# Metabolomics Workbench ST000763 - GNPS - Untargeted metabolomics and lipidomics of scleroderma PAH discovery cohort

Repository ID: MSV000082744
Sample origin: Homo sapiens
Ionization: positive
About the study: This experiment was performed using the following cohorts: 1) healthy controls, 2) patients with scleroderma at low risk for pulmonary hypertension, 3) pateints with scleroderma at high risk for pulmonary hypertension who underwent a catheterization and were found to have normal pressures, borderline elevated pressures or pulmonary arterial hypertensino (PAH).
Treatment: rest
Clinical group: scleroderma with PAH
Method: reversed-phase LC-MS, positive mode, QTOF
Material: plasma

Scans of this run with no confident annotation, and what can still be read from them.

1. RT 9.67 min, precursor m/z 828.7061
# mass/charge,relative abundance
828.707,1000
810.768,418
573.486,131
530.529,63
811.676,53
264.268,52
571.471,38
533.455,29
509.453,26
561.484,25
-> Best ion formula, uncertain: C52H94NO6+.

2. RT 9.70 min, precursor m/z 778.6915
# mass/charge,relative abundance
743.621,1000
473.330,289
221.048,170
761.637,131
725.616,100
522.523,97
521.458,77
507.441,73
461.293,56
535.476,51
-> Best ion formula, uncertain: C48H92NO6+. A better scan would help confirm this.

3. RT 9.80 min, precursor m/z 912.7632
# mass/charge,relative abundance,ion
912.764,1000,C57H102NO7+ precursor
601.518,298,C39H69O4+
603.532,214,C39H71O4+
577.519,144,C37H69O4+
895.732,118,
599.503,39,C39H67O4+
625.519,36,C41H69O4+
613.479,26,C39H65O5+
88.114,19,
877.728,19,C57H97O6+
-> Best ion formula, uncertain: C57H102NO7+.

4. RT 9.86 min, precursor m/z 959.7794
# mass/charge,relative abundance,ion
959.779,1000,C61H103N2O6+ precursor
874.691,218,C56H92NO6+
899.698,75,
901.709,26,C57H93N2O6+
59.063,22,
88.114,20,
823.673,14,
899.642,12,
900.639,11,
573.480,9,
-> Best ion formula, uncertain: C61H103N2O6+. This ion alone may not settle the call. (p = 0.52)

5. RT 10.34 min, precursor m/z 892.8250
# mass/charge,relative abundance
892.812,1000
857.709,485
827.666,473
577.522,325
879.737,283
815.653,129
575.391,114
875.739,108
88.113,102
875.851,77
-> Best ion formula, uncertain: C56H110NO6+. A better scan would help confirm this.

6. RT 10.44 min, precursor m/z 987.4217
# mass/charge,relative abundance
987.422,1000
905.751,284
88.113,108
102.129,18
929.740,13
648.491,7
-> Fragments with one fitting formula: 102.129 C6H16N+, 88.113 C5H14N+.

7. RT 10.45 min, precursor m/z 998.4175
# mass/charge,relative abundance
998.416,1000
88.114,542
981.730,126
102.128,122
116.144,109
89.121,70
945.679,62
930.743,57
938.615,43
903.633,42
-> Fragments with one fitting formula: 116.144 C7H18N+, 102.128 C6H16N+, 88.114 C5H14N+.

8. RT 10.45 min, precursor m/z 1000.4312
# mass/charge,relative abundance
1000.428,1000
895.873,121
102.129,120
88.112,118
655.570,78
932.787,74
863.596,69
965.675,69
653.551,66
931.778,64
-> Fragments with one fitting formula: 102.129 C6H16N+, 88.112 C5H14N+.

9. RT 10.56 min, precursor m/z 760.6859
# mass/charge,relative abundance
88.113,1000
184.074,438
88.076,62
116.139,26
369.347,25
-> Fragments with one fitting formula: 88.113 C5H14N+, 88.076 C4H10NO+.

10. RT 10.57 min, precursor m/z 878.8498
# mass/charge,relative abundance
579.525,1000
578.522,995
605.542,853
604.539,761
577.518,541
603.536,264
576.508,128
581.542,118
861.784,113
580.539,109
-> Best ion formula, uncertain: C56H112NO5+.

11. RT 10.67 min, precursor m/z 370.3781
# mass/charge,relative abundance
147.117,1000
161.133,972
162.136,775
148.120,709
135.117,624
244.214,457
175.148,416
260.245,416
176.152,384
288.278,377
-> Fragments with one fitting formula: 161.133 C12H17+, 147.117 C11H15+, 135.117 C10H15+.

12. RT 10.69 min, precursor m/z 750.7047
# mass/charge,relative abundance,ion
102.129,1000,
102.092,747,
88.114,585,
369.352,475,C27H45+
100.114,96,
715.574,70,
370.348,60,C26H44N+
470.431,59,
101.116,44,
470.418,43,
-> Best ion formula, uncertain: C51H92NO2+. A better scan would help confirm this. (p = 0.69)

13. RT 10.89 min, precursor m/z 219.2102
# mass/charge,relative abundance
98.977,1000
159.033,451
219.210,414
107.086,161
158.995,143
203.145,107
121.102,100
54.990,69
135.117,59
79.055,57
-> Best ion formula, uncertain: C16H27+. The call may need more than this one scan. Much of the strong signal is not assigned to this ion.

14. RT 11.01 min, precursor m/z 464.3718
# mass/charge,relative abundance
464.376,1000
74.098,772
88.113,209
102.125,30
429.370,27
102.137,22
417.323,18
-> Best ion formula, uncertain: C28H50NO4+. A better scan would help confirm this.

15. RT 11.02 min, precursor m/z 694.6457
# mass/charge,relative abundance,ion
579.534,1000,
369.352,234,C27H45+
694.648,122,C47H84NO2+ precursor
397.385,64,C29H49+
407.258,23,
677.513,22,
-> Best ion formula, uncertain: C47H84NO2+. (p = 0.78)

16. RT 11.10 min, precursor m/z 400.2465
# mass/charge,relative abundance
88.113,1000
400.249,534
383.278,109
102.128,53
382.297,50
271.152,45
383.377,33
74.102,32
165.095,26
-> Fragments with one fitting formula: 102.128 C6H16N+, 88.113 C5H14N+.

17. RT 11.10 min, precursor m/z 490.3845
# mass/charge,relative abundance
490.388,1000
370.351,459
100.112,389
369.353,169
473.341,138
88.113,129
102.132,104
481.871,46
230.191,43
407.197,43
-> Best ion formula, uncertain: C30H52NO4+. A better scan would help confirm this.

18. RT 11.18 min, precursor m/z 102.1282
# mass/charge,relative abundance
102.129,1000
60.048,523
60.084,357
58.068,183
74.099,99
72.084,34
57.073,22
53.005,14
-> Best ion formula, uncertain: C6H16N+. Much of the strong signal is not assigned to this ion.

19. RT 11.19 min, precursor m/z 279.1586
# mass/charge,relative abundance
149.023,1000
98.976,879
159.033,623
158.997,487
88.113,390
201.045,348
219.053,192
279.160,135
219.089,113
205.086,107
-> Probably not a sample metabolite as such: calcium adduct ion, CaC10H27N2O4+. (p = 0.73)

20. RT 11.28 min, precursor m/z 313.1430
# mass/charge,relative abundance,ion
149.024,1000,C8H5O3+
91.055,771,C7H7+
313.143,547,C19H21O4+ precursor
205.085,376,C12H13O3+
269.033,131,
88.113,77,
105.029,67,
102.128,64,
226.982,58,
239.068,51,
-> [M+H]+ of C19H20O4; probably Benzyl butyl phthalate, CCCCOC(=O)c1ccccc1C(=O)OCc1ccccc1 or a near isomer. A better scan would help confirm this. (p = 0.80).
Candidates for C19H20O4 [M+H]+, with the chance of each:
  Benzyl butyl phthalate, CCCCOC(=O)c1ccccc1C(=O)OCc1ccccc1: 0.80
  not listed: 0.20

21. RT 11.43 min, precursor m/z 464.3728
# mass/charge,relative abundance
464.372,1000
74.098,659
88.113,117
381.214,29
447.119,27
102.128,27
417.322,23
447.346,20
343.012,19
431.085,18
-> The ion is C28H50NO4+. A better scan would help confirm this.

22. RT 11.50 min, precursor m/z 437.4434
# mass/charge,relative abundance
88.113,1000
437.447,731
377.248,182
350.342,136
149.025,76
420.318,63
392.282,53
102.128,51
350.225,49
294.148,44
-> Formula candidates: C28H57N2O+, score 0.11. Fragments with one fitting formula: 102.128 C6H16N+, 88.113 C5H14N+.

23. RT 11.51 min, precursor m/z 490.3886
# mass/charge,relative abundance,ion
490.387,1000,C30H52NO4+ precursor
100.113,544,C6H14N+
88.114,68,
391.287,67,C24H39O4+
455.325,62,
473.340,46,
371.231,44,
473.284,37,
407.223,36,
102.130,32,
-> Best ion formula, uncertain: C30H52NO4+. A better scan would help confirm this. (p = 0.69)

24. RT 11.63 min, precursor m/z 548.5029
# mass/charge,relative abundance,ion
548.502,1000,C35H66NO3+ precursor
475.413,968,C31H55O3+
419.351,827,C27H47O3+
149.060,355,C9H9O2+
167.069,197,C9H11O3+
107.050,148,C7H7O+
531.476,148,C35H63O3+
102.128,63,
163.113,55,C11H15O+
489.250,49,
-> [M+NH4]+ of C35H62O3; probably Irganox 1076, CCCCCCCCCCCCCCCCCCOC(=O)CCc1cc(C(C)(C)C)c(O)c(C(C)(C)C)c1 or a near isomer. (p = 0.87).
Candidates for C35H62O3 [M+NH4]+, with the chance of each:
  Irganox 1076, CCCCCCCCCCCCCCCCCCOC(=O)CCc1cc(C(C)(C)C)c(O)c(C(C)(C)C)c1: 0.45
  octadecyl 3-(2,3-ditert-butyl-4-hydroxyphenyl)propanoate, CCCCCCCCCCCCCCCCCCOC(=O)CCc1ccc(O)c(C(C)(C)C)c1C(C)(C)C: 0.03
  not listed: 0.52

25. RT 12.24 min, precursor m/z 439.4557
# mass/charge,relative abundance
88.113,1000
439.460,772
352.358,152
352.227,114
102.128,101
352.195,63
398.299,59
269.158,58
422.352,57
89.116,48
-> Fragments with one fitting formula: 102.128 C6H16N+, 88.113 C5H14N+.

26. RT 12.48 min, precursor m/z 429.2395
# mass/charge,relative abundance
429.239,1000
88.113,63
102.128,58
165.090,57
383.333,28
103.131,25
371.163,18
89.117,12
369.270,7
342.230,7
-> Formula candidates: C24H33N2O5+, score 0.11. Fragments with one fitting formula: 102.128 C6H16N+, 88.113 C5H14N+.

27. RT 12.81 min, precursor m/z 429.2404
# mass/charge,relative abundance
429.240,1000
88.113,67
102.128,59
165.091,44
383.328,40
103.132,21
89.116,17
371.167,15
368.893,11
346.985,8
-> Fragments with one fitting formula: 102.128 C6H16N+, 88.113 C5H14N+.

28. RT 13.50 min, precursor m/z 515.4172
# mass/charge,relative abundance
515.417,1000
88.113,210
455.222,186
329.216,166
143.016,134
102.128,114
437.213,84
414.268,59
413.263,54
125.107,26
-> Fragments with one fitting formula: 102.128 C6H16N+, 88.113 C5H14N+.

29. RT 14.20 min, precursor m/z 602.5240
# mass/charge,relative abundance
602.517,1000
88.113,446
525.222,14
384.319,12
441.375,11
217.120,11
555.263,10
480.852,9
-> Formula candidates: C37H68N3O3+, score 0.31. Fragments with one fitting formula: 88.113 C5H14N+.

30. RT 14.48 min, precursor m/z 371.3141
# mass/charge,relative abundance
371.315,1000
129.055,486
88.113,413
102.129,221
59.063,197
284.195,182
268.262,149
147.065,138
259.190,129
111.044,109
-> Best ion formula, uncertain: C22H43O4+. A better scan would help confirm this.

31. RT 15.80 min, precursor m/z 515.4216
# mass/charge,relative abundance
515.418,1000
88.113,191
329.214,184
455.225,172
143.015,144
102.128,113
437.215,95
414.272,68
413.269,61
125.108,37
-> Fragments with one fitting formula: 125.108 C7H13N2+, 102.128 C6H16N+, 88.113 C5H14N+.

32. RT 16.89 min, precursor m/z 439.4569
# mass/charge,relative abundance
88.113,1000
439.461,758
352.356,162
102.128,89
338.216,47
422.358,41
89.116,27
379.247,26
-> Fragments with one fitting formula: 102.128 C6H16N+, 88.113 C5H14N+.

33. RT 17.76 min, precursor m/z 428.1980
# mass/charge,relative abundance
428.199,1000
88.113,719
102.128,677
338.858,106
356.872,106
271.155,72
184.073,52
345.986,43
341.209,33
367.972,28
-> Fragments with one fitting formula: 102.128 C6H16N+, 88.113 C5H14N+.

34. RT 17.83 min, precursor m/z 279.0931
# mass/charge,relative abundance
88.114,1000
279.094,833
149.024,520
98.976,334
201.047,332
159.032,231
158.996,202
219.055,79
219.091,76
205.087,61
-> The ion is C18H16OP+. Much of the strong signal is not assigned to this ion.
